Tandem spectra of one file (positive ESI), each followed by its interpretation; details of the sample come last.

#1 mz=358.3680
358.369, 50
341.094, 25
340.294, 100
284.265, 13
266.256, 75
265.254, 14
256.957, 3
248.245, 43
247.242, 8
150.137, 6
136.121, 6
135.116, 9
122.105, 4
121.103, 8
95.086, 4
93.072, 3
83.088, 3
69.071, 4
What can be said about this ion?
Ion formula probably C22H48NO2+. The call may need more than this one scan. Some main peaks are unassigned, so the spectrum may be mixed. RT = 161 s

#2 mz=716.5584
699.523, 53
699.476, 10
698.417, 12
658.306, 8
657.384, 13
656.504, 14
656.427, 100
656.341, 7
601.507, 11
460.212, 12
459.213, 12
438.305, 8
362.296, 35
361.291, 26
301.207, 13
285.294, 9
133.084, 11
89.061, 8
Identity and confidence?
Ion formula probably C36H78NO12+. A better scan would help confirm this. RT = 133 s

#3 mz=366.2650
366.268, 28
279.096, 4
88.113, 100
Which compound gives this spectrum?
Ion formula probably C21H36NO4+. RT = 159 s.
Assigned peaks: 366.268 precursor; 88.113 C5H14N+

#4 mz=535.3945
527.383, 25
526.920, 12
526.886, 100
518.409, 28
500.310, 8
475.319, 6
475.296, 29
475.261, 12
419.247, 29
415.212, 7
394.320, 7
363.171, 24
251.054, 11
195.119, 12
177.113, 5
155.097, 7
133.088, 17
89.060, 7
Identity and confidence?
Ion formula probably C27H55N2O8+. Another ion of the same compound would help confirm this. RT = 165 s

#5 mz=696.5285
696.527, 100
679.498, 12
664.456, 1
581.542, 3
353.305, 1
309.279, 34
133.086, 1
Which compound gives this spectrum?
Tentatively CCCCCCCCC=CCCCCCCCC(=O)OCCOCCOCCOCCOCCOCCOCCOCCOCCO or a related isomer (C36H70O11, [M+NH4]+). Likely class: Fatty Acyls. RT = 168 s.
Ranked candidates for C36H70O11 [M+NH4]+: CCCCCCCCC=CCCCCCCCC(=O)OCCOCCOCCOCCOCCOCCOCCOCCOCCO (59%); not listed (41%)
Assigned peaks: 696.527 precursor; 679.498 C36H71O11+ loss of NH3; 309.279 C20H37O2+

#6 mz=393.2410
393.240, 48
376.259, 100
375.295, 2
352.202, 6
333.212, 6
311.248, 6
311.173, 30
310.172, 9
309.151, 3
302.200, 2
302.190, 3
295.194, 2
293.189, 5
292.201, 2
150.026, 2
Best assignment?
Ion formula probably C21H38KO4+. Another ion of the same compound would help confirm this. RT = 134 s

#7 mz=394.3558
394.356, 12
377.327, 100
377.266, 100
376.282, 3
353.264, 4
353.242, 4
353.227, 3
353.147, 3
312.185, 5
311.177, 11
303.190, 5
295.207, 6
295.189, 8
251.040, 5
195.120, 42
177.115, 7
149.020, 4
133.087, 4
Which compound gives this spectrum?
Ion formula probably C21H48NO5+. A better scan would help confirm this. RT = 139 s

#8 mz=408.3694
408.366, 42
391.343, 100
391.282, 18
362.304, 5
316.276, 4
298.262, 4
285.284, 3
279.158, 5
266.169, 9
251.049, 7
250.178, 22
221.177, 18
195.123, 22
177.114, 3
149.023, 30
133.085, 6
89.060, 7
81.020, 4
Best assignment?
Ion formula probably C22H50NO5+. RT = 162 s.
Ranked candidates for C22H46O5 [M+NH4]+: 2-[2-[2-(2-tetradecoxyethoxy)ethoxy]ethoxy]ethanol, CCCCCCCCCCCCCCOCCOCCOCCOCCO (21%); CC(C)CCCC(C)CCCC(C)CCCOCC(O)COCC(O)CO (14%); 3-(3-hexadecoxy-2-hydroxypropoxy)propane-1,2-diol, CCCCCCCCCCCCCCCCOCC(O)COCC(O)CO (3%); not listed (62%)
Assigned peaks: 408.366 precursor; 391.343 C22H47O5+ loss of NH3; 195.123 C8H19O5+

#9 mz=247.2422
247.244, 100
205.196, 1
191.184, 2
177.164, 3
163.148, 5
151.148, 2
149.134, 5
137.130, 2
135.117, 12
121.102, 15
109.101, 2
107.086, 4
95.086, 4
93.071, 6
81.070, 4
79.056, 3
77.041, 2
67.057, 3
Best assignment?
Candidate ion formulas, none certain: C18H31+, score 0.72. If C18H31+: fragments: 205.196 C15H25+, 177.164 C13H21+, 163.148 C12H19+, 151.148 C11H19+, 135.117 C10H15+, 121.102 C9H13+, 109.101 C8H13+, 107.086 C8H11+, 95.086 C7H11+, 93.071 C7H9+, 81.070 C6H9+. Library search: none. RT = 164 s

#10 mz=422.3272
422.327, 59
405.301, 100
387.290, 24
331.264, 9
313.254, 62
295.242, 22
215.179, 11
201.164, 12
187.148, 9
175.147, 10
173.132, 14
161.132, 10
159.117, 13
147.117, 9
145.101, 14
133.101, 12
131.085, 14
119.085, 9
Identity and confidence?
C25H44NO4+; most likely C25H40O4 as [M+NH4]+. No structure assigned. Likely class: Glycerolipids. RT = 134 s.
Assigned peaks: 422.327 precursor; 405.301 C25H41O4+ loss of NH3; 387.290 C25H39O3+ loss of H2O + NH3; 331.264 C22H35O2+ loss of C3H9NO2; 313.254 C22H33O+ loss of C3H11NO3; 295.242 C22H31+ loss of C3H13NO4; 215.179 C16H23+; 201.164 C15H21+; 187.148 C14H19+; 173.132 C13H17+; 161.132 C12H17+; 159.117 C12H15+; 147.117 C11H15+; 145.101 C11H13+; 133.101 C10H13+; 131.085 C10H11+; 119.085 C9H11+

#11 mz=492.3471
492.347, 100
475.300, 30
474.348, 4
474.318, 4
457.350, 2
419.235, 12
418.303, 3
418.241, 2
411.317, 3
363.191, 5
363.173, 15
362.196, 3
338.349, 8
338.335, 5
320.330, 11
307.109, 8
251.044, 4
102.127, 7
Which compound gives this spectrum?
Ion formula probably C25H51NO6P+. A better scan would help confirm this. RT = 180 s

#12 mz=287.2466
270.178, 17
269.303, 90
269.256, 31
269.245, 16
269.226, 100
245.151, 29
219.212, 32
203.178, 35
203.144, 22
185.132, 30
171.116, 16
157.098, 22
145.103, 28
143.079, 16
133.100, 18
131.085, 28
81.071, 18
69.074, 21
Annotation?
Small ions: 131.085 C10H11+, 81.071 C6H9+. Formula: undetermined. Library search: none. RT = 128 s

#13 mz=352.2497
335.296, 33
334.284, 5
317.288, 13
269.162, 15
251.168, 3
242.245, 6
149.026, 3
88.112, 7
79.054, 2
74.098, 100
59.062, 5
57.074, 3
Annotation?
Ion formula probably C20H34NO4+. The call may need more than this one scan. RT = 179 s

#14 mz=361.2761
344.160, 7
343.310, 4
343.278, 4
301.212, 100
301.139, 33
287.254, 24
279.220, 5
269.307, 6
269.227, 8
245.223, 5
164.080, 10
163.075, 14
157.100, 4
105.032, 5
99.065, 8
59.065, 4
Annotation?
Ion formula probably C23H37O3+. A better scan would help confirm this. RT = 129 s

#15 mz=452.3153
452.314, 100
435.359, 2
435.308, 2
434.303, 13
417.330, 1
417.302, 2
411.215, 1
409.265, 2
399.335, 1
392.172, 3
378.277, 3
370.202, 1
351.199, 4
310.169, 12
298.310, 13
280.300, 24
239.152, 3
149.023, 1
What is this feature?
C22H47NO6P+; most likely C22H46NO6P as [M+H]+. No structure assigned. Likely class: Glycerophospholipids. RT = 137 s.
Assigned peaks: 452.314 precursor; 434.303 C22H45NO5P+ loss of H2O; 378.277 C19H41NO4P+ loss of C3H6O2; 298.310 C19H40NO+ loss of C3H7O5P; 280.300 C19H38N+ loss of C3H9O6P; 239.152 C13H21NO3+•; 149.023 C8H5O3+

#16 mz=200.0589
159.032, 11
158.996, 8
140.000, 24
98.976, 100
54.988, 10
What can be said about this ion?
Probably not a sample metabolite as such: calcium adduct ion, CaC7H14NO3+. RT = 128 s

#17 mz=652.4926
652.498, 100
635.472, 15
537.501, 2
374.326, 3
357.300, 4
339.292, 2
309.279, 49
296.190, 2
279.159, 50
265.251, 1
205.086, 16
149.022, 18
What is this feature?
Candidate ion formulas, none certain: C41H66NO5+, score 0.44. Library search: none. RT = 171 s

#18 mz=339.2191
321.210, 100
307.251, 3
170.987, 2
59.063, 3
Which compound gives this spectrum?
Likely metal adduct ion. RT = 146 s

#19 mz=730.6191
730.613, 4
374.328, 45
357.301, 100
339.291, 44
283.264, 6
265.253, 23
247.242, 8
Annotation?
Probably MG 18:1, C21H40O4, as [2M+NH4]+. Another ion of the same compound would help confirm this. RT = 165 s.
Assigned peaks: 730.613 precursor; 374.328 C21H44NO4+; 357.301 C21H41O4+; 339.291 C21H39O3+; 283.264 C18H35O2+; 265.253 C18H33O+; 247.242 C18H31+

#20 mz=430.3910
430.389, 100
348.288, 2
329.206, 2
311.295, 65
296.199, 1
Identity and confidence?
Candidate ion formulas, none certain: C25H52NO4+, score 0.64. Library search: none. RT = 147 s

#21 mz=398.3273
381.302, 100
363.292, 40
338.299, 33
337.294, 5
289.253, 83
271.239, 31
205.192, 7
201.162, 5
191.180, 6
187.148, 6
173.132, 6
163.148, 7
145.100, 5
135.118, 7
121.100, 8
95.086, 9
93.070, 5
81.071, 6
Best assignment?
Candidate ion formulas, none certain: C23H44NO4+, score 0.89. If C23H44NO4+: peaks explained: 381.302 C23H41O4+, 363.292 C23H39O3+, 289.253 C20H33O+, 191.180 C14H23+, 187.148 C14H19+, 173.132 C13H17+, 163.148 C12H19+, 135.118 C10H15+, 95.086 C7H11+, 93.070 C7H9+, 81.071 C6H9+. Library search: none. RT = 152 s

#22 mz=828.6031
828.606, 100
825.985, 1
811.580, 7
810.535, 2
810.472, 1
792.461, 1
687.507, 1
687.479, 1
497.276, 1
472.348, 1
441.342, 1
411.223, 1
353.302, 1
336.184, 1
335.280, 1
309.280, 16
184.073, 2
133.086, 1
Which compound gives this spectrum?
Ion formula probably C42H86NO14+. A better scan would help confirm this. RT = 161 s.
Assigned peaks: 828.606 precursor; 811.580 C42H83O14+ loss of NH3; 335.280 C18H39O5+; 309.280 C20H37O2+; 184.073 C9H12O4+•; 133.086 C6H13O3+

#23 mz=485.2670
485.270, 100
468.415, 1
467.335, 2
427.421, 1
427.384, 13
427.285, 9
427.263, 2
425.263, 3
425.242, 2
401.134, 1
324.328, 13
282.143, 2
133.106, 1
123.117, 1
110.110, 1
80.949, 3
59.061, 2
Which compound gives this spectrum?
Ion formula probably C27H42KO5+. Another ion of the same compound would help confirm this. RT = 139 s

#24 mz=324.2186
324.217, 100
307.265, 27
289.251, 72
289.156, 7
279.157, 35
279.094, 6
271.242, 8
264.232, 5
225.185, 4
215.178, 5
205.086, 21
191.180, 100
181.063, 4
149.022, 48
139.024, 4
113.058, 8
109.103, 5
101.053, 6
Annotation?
Ion formula probably C18H30NO4+. A better scan would help confirm this. RT = 129 s

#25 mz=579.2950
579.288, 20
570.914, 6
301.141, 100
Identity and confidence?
Ion formula probably C32H44NaO8+. RT = 163 s.
Assigned peaks: 579.288 precursor; 301.141 C16H22NaO4+

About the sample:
Sample origin: Mus musculus
Study design: Macrophages from wild type and RAGE knockout mice were left untreated or exposed to BSA control, palmitate plus oleate, or conditioned media from adipocytes treated with BSA or palmitate plus oleate. The study examines how fatty acids and genotype affect macrophage lipid levels, with 4 replicates per group.
Sample metadata: material: macrophages; treatment: palmitate + oleate; method: QTOF positive mode; genotype: wild type
Dataset: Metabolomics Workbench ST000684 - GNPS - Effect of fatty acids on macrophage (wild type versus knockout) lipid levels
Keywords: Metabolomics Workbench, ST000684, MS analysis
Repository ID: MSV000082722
